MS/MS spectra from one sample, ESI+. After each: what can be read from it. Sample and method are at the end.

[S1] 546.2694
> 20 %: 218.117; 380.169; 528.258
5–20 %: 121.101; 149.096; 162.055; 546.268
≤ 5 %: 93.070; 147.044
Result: Likely formula C29H39NO9 ([M+H]+, ion C29H40NO9+). Confidence 0.79. RT = 4.9 min.
Peak assignments: 546.268 C29H40NO9+ precursor; 528.258 C29H38NO8+; 380.169 C19H26NO7+; 218.117 C13H16NO2+; 162.055 C9H8NO2+; 149.096 C10H13O+; 121.101 C9H13+

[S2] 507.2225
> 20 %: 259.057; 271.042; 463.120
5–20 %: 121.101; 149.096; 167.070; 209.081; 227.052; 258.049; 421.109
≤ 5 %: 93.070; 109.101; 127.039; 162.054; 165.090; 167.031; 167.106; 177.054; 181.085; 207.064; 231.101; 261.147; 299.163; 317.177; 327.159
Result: Ion formula probably C26H35O10+. A better scan would help confirm this. RT = 4.9 min

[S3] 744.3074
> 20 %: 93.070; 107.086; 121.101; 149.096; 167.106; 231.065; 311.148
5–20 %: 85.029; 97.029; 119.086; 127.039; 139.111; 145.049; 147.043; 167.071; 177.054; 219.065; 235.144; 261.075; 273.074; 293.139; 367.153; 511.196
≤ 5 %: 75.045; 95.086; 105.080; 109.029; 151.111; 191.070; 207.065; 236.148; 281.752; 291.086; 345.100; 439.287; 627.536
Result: Likely formula C34H46O17 ([M+NH4]+, ion C34H50NO17+). Confidence 0.89. RT = 5.1 min.
Peak assignments: 311.148 C16H23O6+; 293.139 C16H21O5+; 291.086 C15H15O6+; 261.075 C14H13O5+; 231.065 C13H11O4+; 219.065 C12H11O4+; 191.070 C11H11O3+; 177.054 C10H9O3+; 167.106 C10H15O2+; 167.071 C9H11O3+; 151.111 C10H15O+; 149.096 C10H13O+; 147.043 C9H7O2+; 145.049 C6H9O4+; 139.111 C9H15O+; 127.039 C6H7O3+; 121.101 C9H13+; 119.086 C9H11+; 109.029 C6H5O2+; 107.086 C8H11+; 97.029 C5H5O2+; 93.070 C7H9+; 85.029 C4H5O2+; 75.045 C3H7O2+

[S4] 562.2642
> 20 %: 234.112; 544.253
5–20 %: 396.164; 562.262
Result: Ion formula probably C26H42NO12+. The selected precursor is its M+2 isotope peak. Confidence 0.82. RT = 4.7 min

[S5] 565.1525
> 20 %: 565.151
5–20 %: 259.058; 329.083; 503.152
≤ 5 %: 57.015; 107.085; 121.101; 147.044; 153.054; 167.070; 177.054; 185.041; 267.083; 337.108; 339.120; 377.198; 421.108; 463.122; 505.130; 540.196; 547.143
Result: [M+Na]+ of C24H30O14; a weak lead is COc1c(CCC(=O)O)c(OC2OC(COC(=O)CC(C)(O)CC(=O)O)C(O)C(O)C2O)cc2occc12 or something close to it. Confidence 0.51. RT = 5.0 min.
Structure candidates for C24H30O14 [M+Na]+, most likely first: COc1c(CCC(=O)O)c(OC2OC(COC(=O)CC(C)(O)CC(=O)O)C(O)C(O)C2O)cc2occc12 (0.41); COc1c(OC2OC(COC(=O)CC(C)(O)CC(=O)O)C(O)C(O)C2O)c(CCC(=O)O)cc2ccoc12 (in silico) (0.06); other (0.53)
Peak assignments: 565.151 C24H30NaO14+ precursor; 547.143 C24H28NaO13+; 503.152 C23H28NaO11+; 463.122 C20H24NaO11+; 339.120 C18H20NaO5+; 267.083 C11H16NaO6+; 259.058 C12H12NaO5+; 177.054 C10H9O3+; 167.070 C9H11O3+; 153.054 C8H9O3+; 147.044 C9H7O2+; 121.101 C9H13+; 107.085 C8H11+

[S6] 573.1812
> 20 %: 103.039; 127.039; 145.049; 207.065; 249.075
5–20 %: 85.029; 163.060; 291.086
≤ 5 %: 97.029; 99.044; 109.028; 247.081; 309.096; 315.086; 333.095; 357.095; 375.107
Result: Likely formula C25H32O15 ([M+H]+, ion C25H33O15+). Confidence 0.85. RT = 4.9 min.
Peak assignments: 375.107 C19H19O8+; 291.086 C15H15O6+; 249.075 C13H13O5+; 207.065 C11H11O4+; 163.060 C6H11O5+; 145.049 C6H9O4+; 127.039 C6H7O3+; 103.039 C4H7O3+; 97.029 C5H5O2+; 85.029 C4H5O2+

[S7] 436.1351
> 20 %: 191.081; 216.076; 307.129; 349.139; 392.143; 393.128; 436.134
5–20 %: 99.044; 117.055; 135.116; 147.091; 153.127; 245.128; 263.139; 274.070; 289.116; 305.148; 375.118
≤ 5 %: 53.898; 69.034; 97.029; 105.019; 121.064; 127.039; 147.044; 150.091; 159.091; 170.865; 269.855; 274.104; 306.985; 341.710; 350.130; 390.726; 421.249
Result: Small ions: 153.127 C10H17O+, 147.091 C9H11N2+, 117.055 C5H9O3+, 99.044 C5H7O2+. No formula scored well. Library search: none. RT = 5.0 min

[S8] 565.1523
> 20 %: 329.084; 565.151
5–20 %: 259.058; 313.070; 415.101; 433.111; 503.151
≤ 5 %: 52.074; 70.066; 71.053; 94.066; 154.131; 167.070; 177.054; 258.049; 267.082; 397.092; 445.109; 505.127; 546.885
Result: Losses from the precursor: C5H8O4 to 433.111. Small ions: 70.066 C4H8N+. No formula scored well. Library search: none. RT = 4.8 min

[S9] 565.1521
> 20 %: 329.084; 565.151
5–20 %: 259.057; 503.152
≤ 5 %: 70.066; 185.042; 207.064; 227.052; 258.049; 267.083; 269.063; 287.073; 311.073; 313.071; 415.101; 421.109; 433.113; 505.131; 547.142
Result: [M+Na]+ of C24H30O14; a weak lead is COc1c(CCC(=O)O)c(OC2OC(COC(=O)CC(C)(O)CC(=O)O)C(O)C(O)C2O)cc2occc12 or something close to it. Confidence 0.50. RT = 4.8 min.
Structure candidates for C24H30O14 [M+Na]+, most likely first: COc1c(CCC(=O)O)c(OC2OC(COC(=O)CC(C)(O)CC(=O)O)C(O)C(O)C2O)cc2occc12 (0.27); COc1c(OC2OC(COC(=O)CC(C)(O)CC(=O)O)C(O)C(O)C2O)c(CCC(=O)O)cc2ccoc12 (in silico) (0.07); other (0.66)
Peak assignments: 565.151 C24H30NaO14+ precursor; 505.131 C22H26NaO12+; 503.152 C23H28NaO11+; 433.113 C21H21O10+; 415.101 C19H20NaO9+; 329.084 C12H18NaO9+; 313.071 C17H13O6+; 259.057 C12H12NaO5+; 185.042 C6H10NaO5+

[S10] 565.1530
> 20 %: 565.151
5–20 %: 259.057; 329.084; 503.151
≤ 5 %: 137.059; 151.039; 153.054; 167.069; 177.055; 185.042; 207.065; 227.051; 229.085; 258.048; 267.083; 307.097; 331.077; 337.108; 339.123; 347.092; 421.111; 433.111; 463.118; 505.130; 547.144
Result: Ion formula C24H30NaO14+; adduct and structure open. Confidence 0.98. RT = 4.9 min.
Peak assignments: 565.151 C24H30NaO14+ precursor; 547.144 C24H28NaO13+; 433.111 C19H22NaO10+; 421.111 C18H22NaO10+; 347.092 C21H15O5+; 339.123 C20H19O5+; 329.084 C12H18NaO9+; 307.097 C19H15O4+; 267.083 C11H16NaO6+; 259.057 C12H12NaO5+; 229.085 C14H13O3+; 207.065 C11H11O4+; 185.042 C6H10NaO5+; 153.054 C8H9O3+; 151.039 C8H7O3+

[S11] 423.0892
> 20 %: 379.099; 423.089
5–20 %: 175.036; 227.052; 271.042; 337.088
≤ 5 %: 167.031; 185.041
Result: Likely formula C17H20O11 ([M+Na]+, ion C17H20NaO11+). RT = 4.7 min

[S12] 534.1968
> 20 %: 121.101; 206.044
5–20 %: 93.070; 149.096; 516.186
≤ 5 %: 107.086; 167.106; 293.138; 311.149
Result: Ion formula probably C26H32NO11+. Confidence 0.89. RT = 5.0 min.
Peak assignments: 516.186 C26H30NO10+; 206.044 C10H8NO4+; 149.096 C10H13O+; 121.101 C9H13+; 93.070 C7H9+

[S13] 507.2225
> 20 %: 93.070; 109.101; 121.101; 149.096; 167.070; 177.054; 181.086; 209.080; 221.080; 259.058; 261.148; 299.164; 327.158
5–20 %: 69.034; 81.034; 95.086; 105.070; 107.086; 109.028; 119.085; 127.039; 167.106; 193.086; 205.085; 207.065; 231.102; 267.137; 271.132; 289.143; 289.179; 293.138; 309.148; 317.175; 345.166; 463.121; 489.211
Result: Ion formula probably C26H35O10+. Confidence 0.83. RT = 4.8 min.
Peak assignments: 489.211 C26H33O9+; 317.175 C19H25O4+; 309.148 C20H21O3+; 299.164 C19H23O3+; 293.138 C16H21O5+; 289.179 C18H25O3+; 289.143 C17H21O4+; 271.132 C17H19O3+; 261.148 C16H21O3+; 231.102 C14H15O3+; 207.065 C11H11O4+; 205.085 C12H13O3+; 193.086 C11H13O3+; 181.086 C10H13O3+; 177.054 C10H9O3+; 167.106 C10H15O2+; 167.070 C9H11O3+; 149.096 C10H13O+; 127.039 C6H7O3+; 121.101 C9H13+; 119.085 C9H11+; 109.101 C8H13+; 109.028 C6H5O2+; 107.086 C8H11+; 105.070 C8H9+; 95.086 C7H11+; 93.070 C7H9+; 81.034 C5H5O+; 69.034 C4H5O+

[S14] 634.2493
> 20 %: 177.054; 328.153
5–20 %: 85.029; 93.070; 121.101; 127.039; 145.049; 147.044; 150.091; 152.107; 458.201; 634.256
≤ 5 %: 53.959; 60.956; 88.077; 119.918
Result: Ion formula probably C31H40NO13+. A better scan would help confirm this. RT = 5.0 min

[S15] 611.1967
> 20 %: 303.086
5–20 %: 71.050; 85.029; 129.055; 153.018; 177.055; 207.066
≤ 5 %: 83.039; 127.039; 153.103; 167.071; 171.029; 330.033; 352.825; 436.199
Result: Likely Hesperidin, COc1ccc(C2CC(=O)c3c(O)cc(OC4OC(COC5OC(C)C(O)C(O)C5O)C(O)C(O)C4O)cc3O2)cc1O or a close isomer (C28H34O15, [M+H]+). Class: Flavonoids. Confidence 0.87. RT = 5.1 min.
Structure candidates for C28H34O15 [M+H]+, most likely first: Hesperidin, COc1ccc(C2CC(=O)c3c(O)cc(OC4OC(COC5OC(C)C(O)C(O)C5O)C(O)C(O)C4O)cc3O2)cc1O (0.50); Neohesperidin, COc1ccc(C2CC(=O)c3c(O)cc(OC4OC(CO)C(O)C(O)C4OC4OC(C)C(O)C(O)C4O)cc3O2)cc1O (0.06); other (0.44)
Peak assignments: 303.086 C16H15O6+; 207.066 C11H11O4+; 177.055 C10H9O3+; 167.071 C9H11O3+; 153.018 C7H5O4+; 129.055 C6H9O3+; 127.039 C6H7O3+; 85.029 C4H5O2+; 71.050 C4H7O+

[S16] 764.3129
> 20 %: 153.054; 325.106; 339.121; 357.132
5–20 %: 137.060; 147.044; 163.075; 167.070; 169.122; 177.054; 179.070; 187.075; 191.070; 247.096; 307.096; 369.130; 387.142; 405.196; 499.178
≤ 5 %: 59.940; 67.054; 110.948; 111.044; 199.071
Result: Likely formula C37H46O16 ([M+NH4]+, ion C37H50NO16+). RT = 4.9 min

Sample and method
Organism or sample type: Citrus limonia
Instrument: Orbitrap Fusion
This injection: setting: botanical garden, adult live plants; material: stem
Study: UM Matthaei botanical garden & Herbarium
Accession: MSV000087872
